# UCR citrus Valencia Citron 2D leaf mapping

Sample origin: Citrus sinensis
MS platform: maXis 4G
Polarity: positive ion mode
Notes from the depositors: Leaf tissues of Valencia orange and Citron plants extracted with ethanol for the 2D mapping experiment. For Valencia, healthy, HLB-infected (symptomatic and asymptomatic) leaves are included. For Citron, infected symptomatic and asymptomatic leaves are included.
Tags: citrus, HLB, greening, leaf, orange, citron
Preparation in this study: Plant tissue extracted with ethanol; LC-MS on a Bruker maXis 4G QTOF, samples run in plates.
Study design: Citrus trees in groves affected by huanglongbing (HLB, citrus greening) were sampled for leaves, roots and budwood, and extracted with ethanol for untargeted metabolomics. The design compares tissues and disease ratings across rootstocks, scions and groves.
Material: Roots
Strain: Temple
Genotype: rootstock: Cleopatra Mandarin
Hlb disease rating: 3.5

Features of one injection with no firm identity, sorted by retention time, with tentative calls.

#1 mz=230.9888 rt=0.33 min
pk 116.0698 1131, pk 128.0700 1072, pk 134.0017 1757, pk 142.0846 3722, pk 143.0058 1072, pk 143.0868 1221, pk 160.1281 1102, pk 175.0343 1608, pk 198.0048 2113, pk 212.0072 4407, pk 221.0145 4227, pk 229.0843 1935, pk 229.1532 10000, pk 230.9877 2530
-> No annotation.

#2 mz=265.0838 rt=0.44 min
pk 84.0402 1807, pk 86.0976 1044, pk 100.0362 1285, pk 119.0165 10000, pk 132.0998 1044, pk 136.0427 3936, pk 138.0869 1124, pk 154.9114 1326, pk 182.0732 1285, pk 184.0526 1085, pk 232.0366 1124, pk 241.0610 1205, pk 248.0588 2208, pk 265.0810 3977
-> Formula candidates: C9H17N2O5S+ 0.15.

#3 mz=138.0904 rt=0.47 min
pk 78.0396 424, pk 116.9825 530, pk 121.0298 495, pk 121.0641 10000 (C8H9O+ loss of NH3), pk 122.0295 459, pk 122.0668 371, pk 136.0419 247, pk 138.0907 3391 (C8H12NO+ precursor)
-> Ion formula C8H12NO+; adduct and structure open. A better scan would help confirm this.

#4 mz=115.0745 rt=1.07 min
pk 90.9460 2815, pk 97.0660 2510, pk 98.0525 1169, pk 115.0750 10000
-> Ion formula C6H11O2+; adduct and structure open. A better scan would help confirm this.

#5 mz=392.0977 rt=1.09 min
pk 109.0266 254, pk 127.0380 10000 (C6H7O3+), pk 128.0415 346, pk 143.0340 246, pk 145.0463 370, pk 151.0372 282, pk 169.0479 596 (C8H9O4+), pk 203.0554 298, pk 230.0407 958 (C10H9NNaO4+), pk 231.0511 234, pk 235.0626 294, pk 261.0303 234, pk 375.0935 1342, pk 392.0933 4202 (C16H19NNaO9+ precursor)
-> C16H19NNaO9+; most likely C16H19NO9 as [M+Na]+. No structure assigned. A better scan would help confirm this.
Candidates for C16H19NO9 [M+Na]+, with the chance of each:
  13% O=C(O)CC1(OC2OC(CO)C(O)C(O)C2O)C(=O)Nc2ccccc21
  87% other

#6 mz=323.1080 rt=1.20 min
pk 129.1344 827, pk 143.1113 420, pk 144.9574 420, pk 145.0267 2209 (C9H5O2+), pk 177.0540 10000 (C10H9O3+), pk 178.0577 1222, pk 234.1124 5864, pk 235.1152 1420, pk 251.1449 1037, pk 273.0736 506, pk 281.0788 901, pk 305.0913 432, pk 305.1849 1456, pk 323.1078 1765 (C14H20NaO7+ precursor)
-> Tentative composition C14H20NaO7+. Another ion of the same compound would help confirm this.

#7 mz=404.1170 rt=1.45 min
pk 107.0518 691, pk 127.0355 245, pk 145.0273 1689 (C9H5O2+), pk 149.0586 205, pk 169.0486 597 (C8H9O4+), pk 177.0540 10000 (C10H9O3+ feruloyl acylium), pk 178.0531 949, pk 209.0788 374, pk 227.0890 1011 (C11H15O5+), pk 268.0816 210, pk 375.0982 214, pk 402.0977 205
-> [M+NH4]+ of C16H18O11, probably O-Feruloylgalactaric acid, COc1cc(C=CC(=O)OC(C(=O)O)C(O)C(O)C(O)C(=O)O)ccc1O.
Candidates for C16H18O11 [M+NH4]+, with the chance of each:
  78% O-Feruloylgalactaric acid, COc1cc(C=CC(=O)OC(C(=O)O)C(O)C(O)C(O)C(=O)O)ccc1O
  22% other

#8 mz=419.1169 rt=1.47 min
pk 85.0283 666 (C4H5O2+), pk 127.0387 1527 (C6H7O3+), pk 139.0383 4407 (C7H7O3+), pk 140.0428 676, pk 145.0479 1045 (C6H9O4+), pk 154.0476 687, pk 159.0240 799, pk 171.0635 10000 (C8H11O4+), pk 177.0538 2388 (C10H9O3+), pk 189.0387 738 (C7H9O6+), pk 213.0749 830 (C10H13O5+), pk 221.1167 728 (C13H17O3+), pk 231.0422 799, pk 261.0761 697 (C14H13O5+)
-> Tentative composition C17H23O12+.
